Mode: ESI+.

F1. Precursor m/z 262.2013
121.1014  999 = C9H13+ (C4H15NO4 lost), 209.1538  879 = C13H21O2+ (2 H2O + NH3 lost), 227.1278  593, 123.0806  410 = C8H11O+ (C5H17NO3 lost), 191.1069  379, 163.1117  353 = C11H15O+ (C2H13NO3 lost), 181.1225  342 = C11H17O2+ (C2H11NO2 lost), 127.0756  258 = C7H11O2+ (C6H17NO2 lost), 209.1175  258, 127.1120  253 = C8H15O+ (C5H13NO3 lost),
151.1118  234 = C10H15O+ (C3H13NO3 lost), 109.1013  204 = C8H13+ (C5H15NO4 lost), 191.1432  192 = C13H19O+ (H9NO3 lost), 133.1015  192 = C10H13+ (C3H15NO4 lost), 119.0858  154 = C9H11+ (C4H17NO4 lost), 210.1572  148, 227.1642  146 = C13H23O3+ (H2O + NH3 lost), 173.1326  137 = C13H17+ (H11NO4 lost), 99.0441  127 = C5H7O2+ (C8H21NO2 lost), 107.0856  122 = C8H11+ (C5H17NO4 lost),
85.0649  122 = C5H9O+ (C8H19NO3 lost), 71.0494  116 = C4H7O+ (C9H21NO3 lost), 151.0755  113, 153.0911  102, 183.1018  99, 122.1047  98, 81.0700  88 = C6H9+ (C7H19NO4 lost), 149.0963  87 = C10H13O+ (C3H15NO3 lost)
Result: Likely formula C13H24O4 ([M+NH4]+, ion C13H28NO4+). Estimated probability 0.88. Retention 2.6 min.

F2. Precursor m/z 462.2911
87.0441  999 = C4H7O2+, 86.0965  175, 89.0597  175 = C4H9O2+, 131.0706  164 = C6H11O3+, 113.0599  158 = C6H9O2+, 116.0708  154, 133.0860  108 = C6H13O3+, 203.1033  75, 95.0492  74 = C6H7O+, 137.0602  71 = C8H9O2+,
120.0810  70, 70.0655  59, 73.0651  57 = C4H9O+, 72.0811  57, 219.1229  54 = C10H19O5+, 81.0336  53 = C5H5O+, 103.0389  52 = C4H7O3+, 136.0761  52, 221.1288  50, 331.0811  49,
73.0287  48 = C3H5O2+, 279.1340  47, 69.0338  45 = C4H5O+, 133.0652  44 = C9H9O+, 99.0441  43 = C5H7O2+, 265.1433  41, 84.0446  41, 185.0928  39
Result: Likely formula C19H40O11 ([M+NH4]+, ion C19H44NO11+). Class: Glycerolipids. A better scan would help confirm this. Estimated probability 0.92. Retention 2.6 min.
Structure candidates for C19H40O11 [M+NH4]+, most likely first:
OCCOCCOCCOCCOCC(O)COCCOCCOCCOCCO (in silico), p=0.05
OCCOCCOCCOCCOCCOCC(O)COCCOCCOCCO (in silico), p=0.05
not listed, p=0.90

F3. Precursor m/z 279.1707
86.0965  999 = C5H12N+ (C10H11NO3 lost), 120.0810  846 = C8H10N+ (C7H13NO3 lost), 166.0864  111 = C9H12NO2+ (C6H11NO lost), 279.1700  90 = C15H23N2O3+ (precursor), 204.0441  75, 121.0842  71, 87.0999  63, 101.0598  55 = C5H9O2+ (C10H14N2O lost), 209.1172  50 = C12H17O3+ (C3H6N2 lost), 234.1126  50 = C13H16NO3+ (C2H7N lost),
262.1069  49, 124.0872  43, 109.0648  42 = C7H9O+ (C8H14N2O2 lost), 156.0113  40, 107.0856  39, 123.0806  36, 95.0491  34, 111.0807  32, 143.0705  31, 97.0649  30,
127.1119  30, 125.0600  29, 81.0700  26, 99.0441  26, 83.0493  25, 81.0336  24, 95.0856  24, 137.0964  24
Result: [M+H]+ of C15H22N2O3; a weak lead is H-Leu-Phe-OH, CC(C)CC(N)C(=O)NC(Cc1ccccc1)C(=O)O or something close to it. Estimated probability 0.59. Retention 2.6 min.
Structure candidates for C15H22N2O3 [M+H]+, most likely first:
H-Leu-Phe-OH, CC(C)CC(N)C(=O)NC(Cc1ccccc1)C(=O)O, p=0.09
H-Phe-Leu-OH, CC(C)CC(NC(=O)C(N)Cc1ccccc1)C(=O)O, p=0.06
H-Ile-Phe, CCC(C)C(N)C(=O)NC(Cc1ccccc1)C(=O)O, p=0.05
not listed, p=0.80

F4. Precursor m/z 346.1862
107.0492  999 = C7H7O+, 149.0963  386 = C10H13O+ (C6H15NO6 lost), 85.0285  183 = C4H5O2+, 108.0526  83, 145.0498  53 = C6H9O4+, 127.0392  52 = C6H7O3+, 173.0600  48 = C11H9O2+ (C5H19NO5 lost), 150.0996  44, 97.0285  41 = C5H5O2+, 215.1067  36,
55.0547  26, 69.0338  25, 233.0809  24, 211.0756  21, 233.1172  20
Result: [M+NH4]+ of C16H24O7; probably Rhododendrin, CC(CCc1ccc(O)cc1)OC1OC(CO)C(O)C(O)C1O or a near isomer. Estimated probability 0.70. Retention 2.5 min.
Structure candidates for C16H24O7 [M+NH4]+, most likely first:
Rhododendrin, CC(CCc1ccc(O)cc1)OC1OC(CO)C(O)C(O)C1O, p=0.70
CC(O)CCc1ccc(OC2OC(CO)C(O)C(O)C2O)cc1, p=0.06
not listed, p=0.24

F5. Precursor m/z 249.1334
83.0856  999 = C6H11+ (C5H10O6 lost), 213.1123  802 = C11H17O4+ (2 H2O lost), 175.0967  655 = C8H15O4+ (C3H6O2 lost), 111.0805  510 = C7H11O+ (C4H10O5 lost), 157.0859  476 = C8H13O3+ (C3H8O3 lost), 231.1227  390 = C11H19O5+ (H2O lost), 55.0547  228 = C4H7+ (C7H14O6 lost), 121.1014  167 = C9H13+ (C2H8O6 lost), 149.0963  154 = C10H13O+ (CH8O5 lost), 69.0702  131 = C5H9+ (C6H12O6 lost),
167.1068  129 = C10H15O2+ (CH6O4 lost), 129.0912  123 = C7H13O2+ (C4H8O4 lost), 139.0756  101 = C8H11O2+ (C3H10O4 lost), 214.1157  101, 93.0699  100 = C7H9+ (C4H12O6 lost), 95.0855  87 = C7H11+ (C4H10O6 lost), 107.0856  84 = C8H11+ (C3H10O6 lost), 131.0858  81 = C10H11+ (CH10O6 lost), 185.1174  80 = C10H17O3+ (CH2O2 + H2O lost), 135.1171  75 = C10H15+ (CH6O6 lost),
121.0650  69 = C8H9O+ (C3H12O5 lost), 84.0890  63, 109.0650  60 = C7H9O+ (C4H12O5 lost), 176.0999  59, 67.0546  56 = C5H7+ (C6H14O6 lost), 232.1256  54, 177.0912  54 = C11H13O2+ (H8O4 lost), 139.1120  53 = C9H15O+ (C2H6O5 lost)
Result: Tentatively the lipid MG 8:1;O2 (C11H20O6, [M+H]+). Estimated probability 0.56. Retention 2.6 min.

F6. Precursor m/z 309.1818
309.1812  999 = C16H25N2O4+ (precursor), 96.0444  580 = C5H6NO+, 86.0965  228 = C5H12N+, 125.0963  112 = C8H13O+ (C8H12N2O3 lost), 130.0866  108 = C6H12NO2+ (C10H13NO2 lost), 132.1023  96 = C6H14NO2+ (C10H11NO2 lost), 74.0239  88 = C2H4NO2+, 99.0441  74 = C5H7O2+, 83.0493  63 = C5H7O+, 112.0758  62 = C6H10NO+ (C10H15NO3 lost),
137.0964  54 = C9H13O+ (C7H12N2O3 lost), 123.0806  53 = C8H11O+ (C8H14N2O3 lost), 71.0494  52 = C4H7O+, 293.1359  52, 119.0857  50 = C9H11+ (C7H14N2O4 lost), 162.1122  49 = C7H16NO3+ (C9H9NO lost), 135.0807  48 = C9H11O+ (C7H14N2O3 lost), 109.0649  48 = C7H9O+, 95.0855  46 = C7H11+, 121.1013  46 = C9H13+ (C7H12N2O4 lost),
275.1489  45, 263.1755  44 = C15H23N2O2+ (CH2O2 lost), 163.1117  43 = C11H15O+ (C5H10N2O3 lost), 93.0699  42 = C7H9+, 85.0648  42 = C5H9O+, 152.0568  40, 57.0704  39 = C4H9+, 95.0491  37 = C6H7O+
Result: Ion formula probably C16H25N2O4+. A better scan would help confirm this. Estimated probability 0.65. Retention 2.6 min.

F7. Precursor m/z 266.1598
213.1123  999 = C11H17O4+ (2 H2O + NH3 lost), 231.1227  891 = C11H19O5+ (H2O + NH3 lost), 175.0966  549 = C8H15O4+ (C3H9NO2 lost), 83.0856  468 = C6H11+ (C5H13NO6 lost), 157.0859  396 = C8H13O3+ (C3H11NO3 lost), 111.0805  283 = C7H11O+ (C4H13NO5 lost), 167.1067  258 = C10H15O2+ (CH9NO4 lost), 185.1175  185 = C10H17O3+ (CH7NO3 lost), 121.1013  178 = C9H13+ (C2H11NO6 lost), 214.1156  125,
149.0962  120 = C10H13O+ (CH11NO5 lost), 232.1259  117, 195.1020  97 = C11H15O3+ (H9NO3 lost), 139.0756  95 = C8H11O2+ (C3H13NO4 lost), 55.0547  92 = C4H7+, 129.0912  70 = C7H13O2+ (C4H11NO4 lost), 69.0701  61 = C5H9+ (C6H15NO6 lost), 139.1120  56 = C9H15O+ (C2H9NO5 lost), 176.1000  48, 107.0856  46 = C8H11+ (C3H13NO6 lost),
131.0857  46 = C10H11+ (CH13NO6 lost), 177.0912  45 = C11H13O2+ (H11NO4 lost), 93.0699  41 = C7H9+ (C4H15NO6 lost), 203.1282  39, 121.0649  38, 249.1472  34, 95.0855  32, 84.0890  32
Result: Tentatively the lipid MG 8:1;O2 (C11H20O6, [M+NH4]+). Estimated probability 0.79. Retention 2.6 min.

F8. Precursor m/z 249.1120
249.1121  999 = C14H17O4+ (precursor), 159.0805  230 = C11H11O+ (C3H6O3 lost), 204.0515  203, 157.0496  193 = C7H9O4+ (C7H8 lost), 187.0757  176 = C12H11O2+ (C2H6O2 lost), 191.0199  171, 131.0859  125 = C10H11+ (C4H6O4 lost), 83.0857  118 = C6H11+ (C8H6O4 lost), 145.0143  115, 139.0029  111,
213.1124  99, 204.0785  98 = C12H12O3+•, 162.0406  93, 189.0914  92 = C12H13O2+ (C2H4O2 lost), 175.0967  82, 111.0806  78 = C7H11O+ (C7H6O3 lost), 161.0961  76 = C11H13O+ (C3H4O3 lost), 129.0701  73 = C10H9+ (C4H8O4 lost), 157.0132  61, 185.0448  59,
231.1018  58 = C14H15O3+ (H2O lost), 96.0808  49, 157.0860  49 = C8H13O3+ (C6H4O lost), 171.0807  49 = C12H11O+ (C2H6O3 lost), 231.1226  48, 149.0962  46 = C10H13O+ (C4H4O3 lost), 157.0647  46 = C11H9O+ (C3H8O3 lost), 99.0441  40 = C5H7O2+ (C9H10O2 lost)
Result: Ion formula probably C14H17O4+. Estimated probability 0.78. Retention 2.6 min.

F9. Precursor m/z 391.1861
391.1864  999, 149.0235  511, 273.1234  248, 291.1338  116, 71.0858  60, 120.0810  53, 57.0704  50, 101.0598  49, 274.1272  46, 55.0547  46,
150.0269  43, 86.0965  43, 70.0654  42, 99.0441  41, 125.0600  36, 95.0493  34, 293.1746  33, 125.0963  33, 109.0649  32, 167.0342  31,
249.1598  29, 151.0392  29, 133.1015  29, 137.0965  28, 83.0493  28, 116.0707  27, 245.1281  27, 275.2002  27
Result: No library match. Tentative formulas, best first: C20H27N2O6+ (96% of fragment height). Top candidate: [M+H]+ of C20H26N2O6. If C20H27N2O6+: fragments: 293.1746 C17H25O4+, 291.1338 C15H19N2O4+, 275.2002 C18H27O2+, 273.1234 C15H17N2O3+, 249.1598 C14H21N2O2+, 245.1281 C14H17N2O2+, 167.0342 C8H7O4+, 151.0392 C8H7O3+, 149.0235 C8H5O3+, 137.0965 C9H13O+, 133.1015 C10H13+, 125.0963 C8H13O+, 125.0600 C7H9O2+, 120.0810 C8H10N+, 116.0707 C5H10NO2+, 109.0649 C7H9O+, 101.0598 C5H9O2+, 99.0441 C5H7O2+, 95.0493 C6H7O+, 86.0965 C5H12N+, 83.0493 C5H7O+, 71.0858 C5H11+, 70.0654 C4H8N+, 57.0704 C4H9+, 55.0547 C4H7+. Retention 2.6 min.

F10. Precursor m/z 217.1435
137.0965  999 = C9H13O+ (C2H8O3 lost), 151.0755  962 = C9H11O2+ (C2H10O2 lost), 183.1020  955 = C10H15O3+ (CH6O lost), 123.0807  760 = C8H11O+ (C3H10O3 lost), 165.0912  685 = C10H13O2+ (CH8O2 lost), 97.1013  662 = C7H13+ (C4H8O4 lost), 125.0964  544 = C8H13O+ (C3H8O3 lost), 119.0858  525 = C9H11+ (C2H10O4 lost), 217.1434  522 = C11H21O4+ (precursor), 95.0855  508 = C7H11+ (C4H10O4 lost),
79.0544  478 = C6H7+ (C5H14O4 lost), 107.0857  448 = C8H11+ (C3H10O4 lost), 189.0915  441, 55.0547  421 = C4H7+ (C7H14O4 lost), 201.1127  335 = C10H17O4+ (CH4 lost), 81.0700  317 = C6H9+ (C5H12O4 lost), 99.0440  306 = C5H7O2+ (C6H14O2 lost), 109.1014  300 = C8H13+ (C3H8O4 lost), 97.0649  298 = C6H9O+ (C5H12O3 lost), 83.0857  282 = C6H11+ (C5H10O4 lost),
155.1067  252 = C9H15O2+ (C2H6O2 lost), 153.0913  246 = C9H13O2+ (C2H8O2 lost), 93.0699  227 = C7H9+ (C4H12O4 lost), 67.0545  222 = C5H7+ (C6H14O4 lost), 121.1013  210 = C9H13+ (C2H8O4 lost), 105.0701  209 = C8H9+ (C3H12O4 lost), 57.0339  194 = C3H5O+ (C8H16O3 lost), 71.0494  194 = C4H7O+ (C7H14O3 lost)
Result: Tentatively the lipid MG 8:1 (C11H20O4, [M+H]+). Estimated probability 0.55. Retention 2.7 min.

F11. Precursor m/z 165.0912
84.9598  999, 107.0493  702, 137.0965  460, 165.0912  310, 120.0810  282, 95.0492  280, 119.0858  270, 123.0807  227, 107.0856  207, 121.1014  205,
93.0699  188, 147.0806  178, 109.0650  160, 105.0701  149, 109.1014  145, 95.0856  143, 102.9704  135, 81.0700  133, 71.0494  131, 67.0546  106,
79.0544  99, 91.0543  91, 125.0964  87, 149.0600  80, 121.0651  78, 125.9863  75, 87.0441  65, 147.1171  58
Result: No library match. Formula: undetermined. Mass differences fit CO to 137.0965, C2H2O to 123.0807, CO2 to 121.1014, CH2O2 to 119.0858. By mass alone: 137.0965 C9H13O+, 125.0964 C8H13O+, 123.0807 C8H11O+, 121.1014 C9H13+, 121.0651 C8H9O+, 120.0810 C8H10N+, 119.0858 C9H11+, 109.1014 C8H13+, 109.0650 C7H9O+, 107.0856 C8H11+, 107.0493 C7H7O+, 105.0701 C8H9+, 95.0856 C7H11+, 95.0492 C6H7O+, 93.0699 C7H9+, 91.0543 C7H7+, 87.0441 C4H7O2+, 81.0700 C6H9+, 79.0544 C6H7+, 71.0494 C4H7O+, 67.0546 C5H7+. Retention 2.5 min.

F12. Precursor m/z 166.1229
166.1228  999 = C10H16NO+ (precursor), 84.9598  474, 121.1014  136 = C9H13+ (CH3NO lost), 107.0856  128 = C8H11+ (C2H5NO lost), 109.0649  111 = C7H9O+ (C3H7N lost), 120.0810  79 = C8H10N+ (C2H6O lost), 149.0962  77 = C10H13O+ (NH3 lost), 79.0544  59 = C6H7+ (C4H9NO lost), 93.0700  58 = C7H9+ (C3H7NO lost), 81.0700  55 = C6H9+ (C4H7NO lost),
102.9703  52, 123.0806  41 = C8H11O+ (C2H5N lost), 107.0492  40 = C7H7O+ (C3H9N lost), 85.0649  40 = C5H9O+ (C5H7N lost), 109.0524  36, 131.0858  36 = C10H11+ (H2O + NH3 lost), 95.0855  35 = C7H11+ (C3H5NO lost), 125.0964  34 = C8H13O+ (C2H3N lost), 95.0491  34 = C6H7O+ (C4H9N lost), 126.0915  29 = C7H12NO+ (C3H4 lost),
149.0598  29, 67.0546  27 = C5H7+ (C5H9NO lost), 121.0650  27 = C8H9O+ (C2H7N lost), 91.0543  24 = C7H7+ (C3H9NO lost), 125.9865  24, 105.0701  24 = C8H9+ (C2H7NO lost), 139.1120  20 = C9H15O+ (HCN lost), 87.0442  19
Result: Ion formula C10H16NO+; adduct and structure open. Estimated probability 0.93. Retention 2.6 min.

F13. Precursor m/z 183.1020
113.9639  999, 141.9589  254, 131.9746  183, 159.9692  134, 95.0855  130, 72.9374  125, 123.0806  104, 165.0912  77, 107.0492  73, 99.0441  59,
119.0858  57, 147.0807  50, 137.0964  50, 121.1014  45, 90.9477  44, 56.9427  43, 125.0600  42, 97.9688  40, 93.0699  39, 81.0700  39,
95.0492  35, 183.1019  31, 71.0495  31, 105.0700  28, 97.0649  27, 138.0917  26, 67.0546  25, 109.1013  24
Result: Likely inorganic or metal-containing ion. Estimated probability 0.80. Retention 2.5 min.

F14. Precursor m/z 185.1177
123.0807  999 = C8H11O+ (C2H6O2 lost), 121.1014  752 = C9H13+ (CH2O2 + H2O lost), 81.0701  477 = C6H9+ (C4H8O3 lost), 95.0856  436 = C7H11+ (C3H6O3 lost), 140.1074  336, 139.1122  294 = C9H15O+ (CH2O2 lost), 123.1170  230 = C9H15+ (CH2O3 lost), 71.0495  230 = C4H7O+ (C6H10O2 lost), 141.0914  209 = C8H13O2+ (C2H4O lost), 151.0755  203 = C9H11O2+ (CH6O lost),
167.1068  202 = C10H15O2+ (H2O lost), 185.1176  175 = C10H17O3+ (precursor), 79.0544  167 = C6H7+ (C4H10O3 lost), 125.0600  157 = C7H9O2+ (C3H8O lost), 107.0856  149 = C8H11+ (C2H6O3 lost), 109.0650  124 = C7H9O+ (C3H8O2 lost), 105.0700  121 = C8H9+ (C2H8O3 lost), 85.0285  111 = C4H5O2+ (C6H12O lost), 83.0857  104 = C6H11+ (C4H6O3 lost), 117.9799  86,
149.0963  84 = C10H13O+ (2 H2O lost), 93.0700  82 = C7H9+ (C3H8O3 lost), 125.0964  80 = C8H13O+ (C2H4O2 lost), 169.0861  80 = C9H13O3+ (CH4 lost), 97.0649  78 = C6H9O+ (C4H8O2 lost), 122.1047  76, 85.0649  67 = C5H9O+ (C5H8O2 lost), 126.0554  66
Result: Likely formula C10H16O3 ([M+H]+, ion C10H17O3+). Estimated probability 0.79. Retention 2.5 min.

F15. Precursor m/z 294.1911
209.1175  999 = C12H17O3+ (CH11NO3 lost), 96.0444  486, 97.0649  431 = C6H9O+ (C7H19NO5 lost), 125.0601  317 = C7H9O2+ (C6H19NO4 lost), 127.1120  300 = C8H15O+ (C5H13NO5 lost), 99.0441  299 = C5H7O2+ (C8H21NO4 lost), 79.0544  253 = C6H7+, 95.0856  250 = C7H11+ (C6H17NO6 lost), 116.0708  246, 121.1014  244 = C9H13+ (C4H15NO6 lost),
123.0807  208 = C8H11O+ (C5H17NO5 lost), 107.0857  208 = C8H11+ (C5H17NO6 lost), 163.1117  206 = C11H15O+ (C2H13NO5 lost), 149.0963  205 = C10H13O+ (C3H15NO5 lost), 93.0699  202 = C7H9+, 109.0651  197 = C7H9O+ (C6H19NO5 lost), 109.1013  196 = C8H13+ (C5H15NO6 lost), 71.0495  186 = C4H7O+, 155.1068  182 = C9H15O2+ (C4H13NO4 lost), 95.0493  179 = C6H7O+ (C7H21NO5 lost),
72.0810  169, 119.0859  167 = C9H11+ (C4H17NO6 lost), 191.1073  165 = C12H15O2+ (CH13NO4 lost), 223.1333  164 = C13H19O3+ (H9NO3 lost), 125.0963  159 = C8H13O+ (C5H15NO5 lost), 55.0547  151 = C4H7+, 181.1227  148 = C11H17O2+ (C2H11NO4 lost), 99.0804  144 = C6H11O+ (C7H17NO5 lost)
Result: Ion formula probably C13H28NO6+. Estimated probability 0.76. Retention 2.6 min.

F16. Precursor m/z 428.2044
184.0737  999 = C5H15NO4P+, 104.1070  980 = C5H14NO+, 86.0965  172 = C5H12N+, 428.2045  138 = C17H35NO9P+ (precursor), 105.1105  56, 185.0771  55, 125.0001  47 = C2H6O4P+, 60.0812  44 = C3H10N+, 410.1939  43 = C17H33NO8P+ (H2O lost), 245.1381  20
Result: Likely the lipid LPC 9:1;O2 (C17H34NO9P, [M+H]+). Estimated probability 0.78. Retention 2.6 min.

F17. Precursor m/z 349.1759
349.1760  999 = C18H25N2O5+ (precursor), 249.1235  285 = C13H17N2O3+ (C5H8O2 lost), 209.1177  157 = C12H17O3+ (C6H8N2O2 lost), 101.0598  79 = C5H9O2+, 295.1902  59, 250.1270  45, 99.0441  43 = C5H7O2+, 149.0711  41 = C8H9N2O+, 210.1212  37, 55.0548  37 = C4H7+,
125.0600  37 = C7H9O2+, 81.0336  36 = C5H5O+, 127.1120  35 = C8H15O+, 109.0649  34 = C7H9O+, 71.0494  33 = C4H7O+, 83.0493  31 = C5H7O+, 86.0964  31 = C5H12N+, 125.0964  31 = C8H13O+, 267.1589  31 = C15H23O4+ (C3H2N2O lost), 95.0855  30 = C7H11+,
149.0963  30 = C10H13O+, 155.1068  29 = C9H15O2+ (C9H10N2O3 lost), 153.0910  29 = C9H13O2+ (C9H12N2O3 lost), 95.0492  28 = C6H7O+, 111.0807  28 = C7H11O+, 84.0808  27 = C5H10N+, 181.1226  27 = C11H17O2+ (C7H8N2O3 lost), 123.0807  27 = C8H11O+
Result: Likely formula C18H24N2O5 ([M+H]+, ion C18H25N2O5+). A better scan would help confirm this. Estimated probability 0.74. Retention 2.6 min.

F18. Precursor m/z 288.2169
207.1383  999 = C13H19O2+ (C2H11NO2 lost), 237.1122  962, 99.0441  817 = C5H7O2+ (C10H23NO2 lost), 255.1227  759, 209.1539  631 = C13H21O2+ (C2H9NO2 lost), 195.1021  599, 59.0496  539 = C3H7O+, 127.0756  509 = C7H11O2+ (C8H19NO2 lost), 125.0712  390, 153.0911  360 = C9H13O2+ (C6H17NO2 lost),
167.1068  354, 107.0857  328 = C8H11+ (C7H19NO4 lost), 101.0598  322 = C5H9O2+ (C10H21NO2 lost), 125.0964  320 = C8H13O+ (C7H17NO3 lost), 128.0709  317, 133.1016  311 = C10H13+ (C5H17NO4 lost), 253.1438  305, 149.0964  303 = C10H13O+ (C5H17NO3 lost), 109.0650  291 = C7H9O+ (C8H21NO3 lost), 156.0656  287 = C7H10NO3+ (C8H20O lost),
273.1331  284, 219.0807  263, 235.1332  260, 123.0807  250 = C8H11O+ (C7H19NO3 lost), 111.0806  240 = C7H11O+ (C8H19NO3 lost), 127.1121  234 = C8H15O+ (C7H15NO3 lost), 225.1485  229 = C13H21O3+ (C2H9NO lost), 189.1279  227 = C13H17O+ (C2H13NO3 lost)
Result: Ion formula probably C15H30NO4+. A better scan would help confirm this. Estimated probability 0.77. Retention 2.6 min.

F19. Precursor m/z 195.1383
89.0597  999, 107.0856  748 = C8H11+ (C4H8O2 lost), 93.0699  684 = C7H9+ (C5H10O2 lost), 150.0916  665, 135.0808  651 = C9H11O+ (C3H8O lost), 137.0965  594 = C9H13O+ (C3H6O lost), 81.0700  592 = C6H9+ (C6H10O2 lost), 85.0649  580 = C5H9O+ (C7H10O lost), 133.1014  574 = C10H13+ (C2H6O2 lost), 149.0963  568 = C10H13O+ (C2H6O lost),
101.0598  518 = C5H9O2+ (C7H10 lost), 159.1168  517 = C12H15+ (2 H2O lost), 135.1171  486 = C10H15+ (C2H4O2 lost), 109.0650  485 = C7H9O+ (C5H10O lost), 151.1119  483 = C10H15O+ (C2H4O lost), 151.0755  451 = C9H11O2+ (C3H8 lost), 119.0858  448 = C9H11+ (C3H8O2 lost), 131.0858  438 = C10H11+ (C2H8O2 lost), 95.0856  438 = C7H11+ (C5H8O2 lost), 177.0912  398,
177.1277  376 = C12H17O+ (H2O lost), 105.0699  361 = C8H9+ (C4H10O2 lost), 121.1014  342 = C9H13+ (C3H6O2 lost), 113.9639  316, 123.0265  314, 67.0546  311 = C5H7+ (C7H12O2 lost), 195.1386  302 = C12H19O2+ (precursor), 123.0807  292 = C8H11O+ (C4H8O lost)
Result: Likely formula C12H18O2 ([M+H]+, ion C12H19O2+). Estimated probability 0.88. Retention 2.5 min.

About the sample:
Sample origin: Homo sapiens
Acquired on: Q Exactive
Study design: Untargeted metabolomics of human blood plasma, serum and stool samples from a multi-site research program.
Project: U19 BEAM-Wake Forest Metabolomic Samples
